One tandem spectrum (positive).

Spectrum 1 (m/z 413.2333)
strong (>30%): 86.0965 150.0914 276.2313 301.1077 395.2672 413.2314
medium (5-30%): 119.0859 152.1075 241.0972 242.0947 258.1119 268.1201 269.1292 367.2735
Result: By mass alone: 152.1075 C9H14NO+, 150.0914 C9H12NO+, 119.0859 C9H11+, 86.0965 C5H12N+. Often a marker: 86.0965 (leucine or isoleucine immonium); isomers are possible. No formula scored well. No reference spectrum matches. Retention 11.0 min.

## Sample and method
Source given for the study: environmental samples
MS platform: Q Exactive
Extract: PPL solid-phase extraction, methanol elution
Latitude and longitude as deposited: 34.85 N, 121.60 W
Method: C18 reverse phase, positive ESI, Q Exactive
Material: seawater dissolved organic matter
Study: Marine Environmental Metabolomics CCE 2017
